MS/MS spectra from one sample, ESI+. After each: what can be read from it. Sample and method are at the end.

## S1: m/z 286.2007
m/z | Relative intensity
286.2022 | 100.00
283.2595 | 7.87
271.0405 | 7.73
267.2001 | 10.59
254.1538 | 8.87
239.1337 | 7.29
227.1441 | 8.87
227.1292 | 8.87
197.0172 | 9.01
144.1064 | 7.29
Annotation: Ion formula probably C15H28NO4+. This scan alone may not settle the call. Observed at 3.4 min.

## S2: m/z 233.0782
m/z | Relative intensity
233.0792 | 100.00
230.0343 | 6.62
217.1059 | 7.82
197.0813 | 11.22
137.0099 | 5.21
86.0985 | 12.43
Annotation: Ion formula probably C11H14NaO4+. Observed at 3.4 min.

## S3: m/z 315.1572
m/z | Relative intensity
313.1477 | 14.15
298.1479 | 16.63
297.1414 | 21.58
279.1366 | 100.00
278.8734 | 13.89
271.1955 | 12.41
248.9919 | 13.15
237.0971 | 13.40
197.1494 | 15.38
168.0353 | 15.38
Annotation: Composition C19H23O4+; not identified further. This scan alone may not settle the call. Much of the strong signal is not assigned to this ion. Observed at 3.6 min.

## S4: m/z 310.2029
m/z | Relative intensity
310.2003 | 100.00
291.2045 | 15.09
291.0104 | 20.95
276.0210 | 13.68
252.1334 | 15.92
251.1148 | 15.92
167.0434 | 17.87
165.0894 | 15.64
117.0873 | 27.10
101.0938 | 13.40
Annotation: Ion formula probably C17H28NO4+. This scan alone may not settle the call. Observed at 3.6 min.

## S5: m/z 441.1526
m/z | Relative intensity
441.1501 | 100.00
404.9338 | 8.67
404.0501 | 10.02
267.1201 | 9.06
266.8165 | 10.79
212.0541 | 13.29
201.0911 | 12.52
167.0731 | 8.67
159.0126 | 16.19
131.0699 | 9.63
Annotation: Ion formula probably C22H26NaO8+. This scan alone may not settle the call. Observed at 3.8 min.

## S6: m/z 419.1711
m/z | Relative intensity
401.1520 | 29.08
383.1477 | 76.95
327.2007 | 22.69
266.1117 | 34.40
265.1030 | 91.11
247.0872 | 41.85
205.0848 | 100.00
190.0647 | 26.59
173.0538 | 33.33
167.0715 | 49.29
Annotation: Composition C22H27O8+; not identified further. This scan alone may not settle the call. Much of the strong signal is not assigned to this ion. Observed at 3.8 min.

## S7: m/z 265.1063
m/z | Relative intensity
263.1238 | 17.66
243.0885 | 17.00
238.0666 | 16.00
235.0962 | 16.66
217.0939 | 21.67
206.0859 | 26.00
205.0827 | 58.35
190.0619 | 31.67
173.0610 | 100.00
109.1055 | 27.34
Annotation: Ion formula probably C14H17O5+. Much of the strong signal is not assigned to this ion. Observed at 3.8 min.

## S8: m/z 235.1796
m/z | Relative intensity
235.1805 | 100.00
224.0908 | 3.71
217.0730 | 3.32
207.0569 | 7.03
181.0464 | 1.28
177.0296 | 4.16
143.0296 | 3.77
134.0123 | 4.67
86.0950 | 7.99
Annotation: Ion formula probably C14H23N2O+. Observed at 4.1 min.

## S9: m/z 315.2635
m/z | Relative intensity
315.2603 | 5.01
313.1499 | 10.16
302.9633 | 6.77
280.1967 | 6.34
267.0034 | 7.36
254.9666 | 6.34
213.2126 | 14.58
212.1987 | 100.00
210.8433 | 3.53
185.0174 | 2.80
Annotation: Ion formula probably C17H35N2O3+. This scan alone may not settle the call. Much of the strong signal is not assigned to this ion. Observed at 4.1 min.

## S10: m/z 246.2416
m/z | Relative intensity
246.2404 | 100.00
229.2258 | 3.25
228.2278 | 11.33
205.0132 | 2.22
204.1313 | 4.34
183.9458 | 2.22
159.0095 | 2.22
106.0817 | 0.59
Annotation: Composition C14H32NO2+; not identified further. This scan alone may not settle the call. Observed at 4.1 min.

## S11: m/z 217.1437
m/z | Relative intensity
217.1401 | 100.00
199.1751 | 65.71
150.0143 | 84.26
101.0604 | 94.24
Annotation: Ion formula probably C11H21O4+. Observed at 4.4 min.

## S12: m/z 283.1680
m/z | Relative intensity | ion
283.1689 | 100.00 | precursor
258.9142 | 10.45 | 
237.0246 | 10.13 | 
225.1134 | 9.48 | 
201.1668 | 9.64 | 
189.1246 | 14.31 | 
181.0827 | 8.68 | 
149.1319 | 10.29 | C11H17+
147.0814 | 8.04 | C10H11O+
107.0482 | 65.28 | C7H7O+
Annotation: Composition C19H23O2+; not identified further. This scan alone may not settle the call. Confidence 0.95. Observed at 4.5 min.

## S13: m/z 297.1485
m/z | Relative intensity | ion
295.1492 | 18.86 | 
275.2541 | 9.70 | 
261.1439 | 11.90 | 
255.0435 | 11.72 | 
191.0757 | 10.25 | 
173.1544 | 10.07 | 
149.0540 | 9.34 | 
133.0614 | 13.37 | 
107.0496 | 100.00 | C7H7O+
97.0999 | 9.34 | C7H13+
Annotation: Ion C19H21O3+, likely [M+H]+ of C19H20O3; structure open. Confidence 0.73. Observed at 4.5 min.
Structure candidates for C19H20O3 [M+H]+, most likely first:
- Platyphyllenone, O=C(C=CCCc1ccc(O)cc1)CCc1ccc(O)cc1, p=0.28
- something else, p=0.72

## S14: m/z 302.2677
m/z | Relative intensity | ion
302.2668 | 14.69 | precursor
284.2565 | 51.61 | C17H34NO2+ (loss of H2O)
267.2486 | 18.02 | 
266.2491 | 100.00 | C17H32NO+ (loss of 2 H2O)
236.2277 | 17.00 | 
235.2204 | 7.85 | 
232.2094 | 8.00 | 
218.0437 | 7.56 | 
213.1232 | 8.43 | 
107.0808 | 7.12 | 
Annotation: Ion C17H36NO3+, likely [M+H]+ of C17H35NO3; structure open. Confidence 0.72. Observed at 4.6 min.

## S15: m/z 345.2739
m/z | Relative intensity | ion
345.2748 | 64.26 | precursor
325.2543 | 5.56 | 
227.2158 | 17.11 | 
226.2157 | 100.00 | C14H28NO+
206.0773 | 3.64 | 
Annotation: Likely CCCCCCCCCCCC(=O)NCCN(CCO)CC(=O)O or a close isomer (C18H36N2O4, [M+H]+). Class: Carboxylic acids and derivatives. Confidence 0.70. Observed at 4.6 min.
Structure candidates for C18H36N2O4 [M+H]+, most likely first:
- CCCCCCCCCCCC(=O)NCCN(CCO)CC(=O)O, p=0.70
- something else, p=0.30

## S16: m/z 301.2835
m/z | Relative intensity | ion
301.2857 | 82.91 | precursor
283.0558 | 3.88 | 
279.0807 | 5.95 | 
267.1869 | 5.95 | 
256.9626 | 3.76 | 
242.2334 | 6.19 | 
241.2356 | 18.32 | 
240.2332 | 100.00 | C15H30NO+ (loss of C2H7NO)
171.9892 | 4.97 | 
162.0040 | 7.65 | 
Annotation: Ion C17H37N2O2+, likely [M+H]+ of C17H36N2O2; structure open. This scan alone may not settle the call. Confidence 0.89. Observed at 4.7 min.
Structure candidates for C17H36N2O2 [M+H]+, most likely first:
- lauramidopropyl dimethylamine oxide, CCCCCCCCCCCC(=O)NCCC[N+](C)(C)[O-], p=0.45
- something else, p=0.55

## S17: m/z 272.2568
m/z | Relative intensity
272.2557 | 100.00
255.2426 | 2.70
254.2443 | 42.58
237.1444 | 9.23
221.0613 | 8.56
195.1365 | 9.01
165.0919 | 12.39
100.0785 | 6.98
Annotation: Composition C16H34NO2+; not identified further. This scan alone may not settle the call. Observed at 4.9 min.

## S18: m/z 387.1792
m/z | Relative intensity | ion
387.1802 | 7.75 | precursor
267.1188 | 5.19 | 
129.0551 | 5.00 | C6H9O3+
122.0648 | 3.19 | 
121.0643 | 12.68 | C8H9O+
119.0507 | 2.09 | 
106.0733 | 14.10 | 
105.0700 | 100.00 | C8H9+
93.0698 | 2.89 | 
Annotation: Tentatively Cc1ccc(C2OC3COC(c4ccc(C)cc4)OC3C(C(O)CO)O2)cc1 (C22H26O6, [M+H]+). Confidence 0.50. Observed at 4.9 min.
Structure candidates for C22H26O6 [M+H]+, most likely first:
- Cc1ccc(C2OC3COC(c4ccc(C)cc4)OC3C(C(O)CO)O2)cc1, p=0.50
- Cc1ccc(C2OCC(C3OC(c4ccc(C)cc4)OC3C(O)CO)O2)cc1, p=0.05
- Cc1ccc(C2OCC(C(O)C(O)C3COC(c4ccc(C)cc4)O3)O2)cc1, p=0.04
- something else, p=0.41

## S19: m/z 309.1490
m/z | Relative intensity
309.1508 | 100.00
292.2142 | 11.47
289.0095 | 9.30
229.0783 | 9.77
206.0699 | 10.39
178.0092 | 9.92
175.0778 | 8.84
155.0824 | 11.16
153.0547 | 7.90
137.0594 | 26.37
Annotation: Ion formula probably C20H21O3+. This scan alone may not settle the call. Observed at 4.9 min.

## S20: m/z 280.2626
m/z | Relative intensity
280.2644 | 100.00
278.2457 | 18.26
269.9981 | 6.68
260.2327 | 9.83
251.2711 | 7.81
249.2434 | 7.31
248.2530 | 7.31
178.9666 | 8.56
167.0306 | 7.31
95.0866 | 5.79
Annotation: Composition C18H34NO+; not identified further. This scan alone may not settle the call. Observed at 4.9 min.

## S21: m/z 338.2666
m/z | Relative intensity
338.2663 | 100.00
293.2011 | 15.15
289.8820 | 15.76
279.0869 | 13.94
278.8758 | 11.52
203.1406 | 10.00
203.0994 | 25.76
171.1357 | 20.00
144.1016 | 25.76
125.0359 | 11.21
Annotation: Ion formula probably C20H36NO3+. This scan alone may not settle the call. Observed at 4.9 min.

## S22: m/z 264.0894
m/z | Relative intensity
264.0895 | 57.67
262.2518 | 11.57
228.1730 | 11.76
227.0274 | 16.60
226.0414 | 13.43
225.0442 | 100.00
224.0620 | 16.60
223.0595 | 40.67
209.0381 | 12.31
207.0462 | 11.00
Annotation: Likely siloxane background ion. This scan alone may not settle the call. Confidence 0.93. Observed at 4.9 min.

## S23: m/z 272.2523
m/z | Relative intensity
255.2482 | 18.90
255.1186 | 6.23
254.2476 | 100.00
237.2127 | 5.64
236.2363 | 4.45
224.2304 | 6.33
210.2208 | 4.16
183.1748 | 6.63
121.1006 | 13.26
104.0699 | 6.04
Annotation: No confident match or formula. Observed at 5.0 min.

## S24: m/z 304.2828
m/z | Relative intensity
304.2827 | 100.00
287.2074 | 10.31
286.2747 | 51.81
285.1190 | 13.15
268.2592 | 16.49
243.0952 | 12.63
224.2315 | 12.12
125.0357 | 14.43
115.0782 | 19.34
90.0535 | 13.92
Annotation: Ion formula probably C17H38NO3+. This scan alone may not settle the call. Observed at 5.0 min.

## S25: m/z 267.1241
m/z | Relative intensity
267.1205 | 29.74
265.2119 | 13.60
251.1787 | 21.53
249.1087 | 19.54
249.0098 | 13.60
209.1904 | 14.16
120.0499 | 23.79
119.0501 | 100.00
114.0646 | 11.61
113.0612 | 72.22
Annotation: Composition C14H19O5+; not identified further. This scan alone may not settle the call. Observed at 5.1 min.

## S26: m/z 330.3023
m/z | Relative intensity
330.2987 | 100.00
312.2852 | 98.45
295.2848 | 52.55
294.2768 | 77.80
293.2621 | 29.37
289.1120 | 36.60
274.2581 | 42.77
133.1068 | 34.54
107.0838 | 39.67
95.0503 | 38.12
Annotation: Composition C19H40NO3+; not identified further. This scan alone may not settle the call. Observed at 5.1 min.

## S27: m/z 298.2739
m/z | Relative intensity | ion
298.2782 | 11.31 | 
281.2626 | 25.27 | 
280.2623 | 100.00 | C18H34NO+ (loss of H2O)
262.2516 | 7.12 | C18H32N+ (loss of 2 H2O)
257.2495 | 22.35 | 
239.2348 | 9.08 | 
203.1027 | 7.26 | 
191.1744 | 9.36 | 
179.1404 | 7.68 | 
175.0300 | 7.96 | 
Annotation: Ion C18H36NO2+, likely [M+H]+ of C18H35NO2; structure open. Confidence 0.72. Observed at 5.1 min.
Structure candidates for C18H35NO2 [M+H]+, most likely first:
- Cassine, CC(=O)CCCCCCCCCCC1CCC(O)C(C)N1, p=0.14
- something else, p=0.86

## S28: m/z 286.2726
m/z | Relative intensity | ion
286.2704 | 11.67 | precursor
269.2643 | 13.40 | 
268.2632 | 100.00 | C17H34NO+ (loss of H2O)
251.2579 | 2.66 | 
250.2500 | 5.87 | 
238.2513 | 9.23 | C16H32N+ (loss of CH4O2)
211.0640 | 2.16 | 
197.1843 | 5.00 | 
107.0836 | 4.14 | 
97.1004 | 2.22 | 
Annotation: Ion C17H36NO2+, likely [M+H]+ of C17H35NO2; structure open. This scan alone may not settle the call. Confidence 0.90. Observed at 5.2 min.

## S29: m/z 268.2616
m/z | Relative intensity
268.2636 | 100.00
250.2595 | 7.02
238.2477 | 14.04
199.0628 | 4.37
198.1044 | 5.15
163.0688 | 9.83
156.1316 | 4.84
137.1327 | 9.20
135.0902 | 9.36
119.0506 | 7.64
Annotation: Composition C17H34NO+; not identified further. This scan alone may not settle the call. Observed at 5.2 min.

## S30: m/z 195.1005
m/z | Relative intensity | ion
195.1021 | 94.29 | precursor
186.9961 | 13.88 | 
168.0796 | 13.50 | 
167.0694 | 100.00 | C9H11O3+ (loss of C2H4)
151.1122 | 7.42 | C10H15O+ (loss of CO2)
118.0767 | 13.31 | C9H10+•
95.0526 | 13.68 | 
85.9467 | 13.50 | 
Annotation: Ion C11H15O3+, likely [M+H]+ of C11H14O3; structure open. This scan alone may not settle the call. Confidence 0.84. Observed at 5.2 min.
Structure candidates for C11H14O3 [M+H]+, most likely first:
- Butyl paraben, CCCCOC(=O)c1ccc(O)cc1, p=0.34
- Ethyl 4-ethoxybenzoate, CCOC(=O)c1ccc(OCC)cc1, p=0.11
- ethyl 3-oxobicyclo[2.2.2]oct-4-ene-2-carboxylate, CCOC(=O)C1C(=O)C2=CCC1CC2, p=0.05
- something else, p=0.50

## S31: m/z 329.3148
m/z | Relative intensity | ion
329.3167 | 61.67 | precursor
291.0052 | 8.92 | 
277.2087 | 12.57 | 
269.2636 | 37.33 | 
268.2639 | 100.00 | C17H34NO+ (loss of C2H7NO)
251.0788 | 9.74 | 
243.0306 | 14.40 | 
218.0521 | 13.59 | 
209.8844 | 10.14 | 
209.1224 | 10.14 | 
Annotation: Ion C19H41N2O2+, likely [M+H]+ of C19H40N2O2; structure open. This scan alone may not settle the call. Confidence 0.90. Observed at 5.3 min.
Structure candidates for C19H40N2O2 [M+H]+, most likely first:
- N,N-dimethyl-3-(tetradecanoylamino)propan-1-amine oxide, CCCCCCCCCCCCCC(=O)NCCC[N+](C)(C)[O-], p=0.42
- something else, p=0.58

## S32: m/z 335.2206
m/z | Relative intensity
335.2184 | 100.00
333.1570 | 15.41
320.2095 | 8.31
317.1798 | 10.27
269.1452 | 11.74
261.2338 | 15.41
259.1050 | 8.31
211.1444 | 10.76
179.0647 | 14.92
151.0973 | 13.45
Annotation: Ion formula probably C20H31O4+. This scan alone may not settle the call. Observed at 5.3 min.

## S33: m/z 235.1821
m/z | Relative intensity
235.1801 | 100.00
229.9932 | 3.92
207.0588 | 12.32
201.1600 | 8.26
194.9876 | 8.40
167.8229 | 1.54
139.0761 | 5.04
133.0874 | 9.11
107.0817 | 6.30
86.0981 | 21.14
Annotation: Ion formula probably C14H23N2O+. This scan alone may not settle the call. Observed at 5.4 min.

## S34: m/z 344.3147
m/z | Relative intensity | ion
344.3107 | 32.15 | 
327.3216 | 12.83 | 
326.3046 | 20.13 | C20H40NO2+ (loss of H2O)
325.2562 | 16.39 | 
309.2973 | 17.53 | 
308.2952 | 100.00 | C20H38NO+ (loss of 2 H2O)
308.1699 | 10.88 | 
278.2838 | 46.58 | C19H36N+ (loss of CH6O3)
275.1071 | 12.83 | 
229.1541 | 11.04 | 
Annotation: Tentatively the lipid Cer 20:0;O2 (C20H41NO3, [M+H]+). Confidence 0.53. Observed at 5.4 min.

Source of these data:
Organism: Homo sapiens
Mass spectrometer: maXis
Preparation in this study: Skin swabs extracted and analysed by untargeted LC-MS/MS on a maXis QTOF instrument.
Sample: clinical group: healthy; material: skin swab
Title: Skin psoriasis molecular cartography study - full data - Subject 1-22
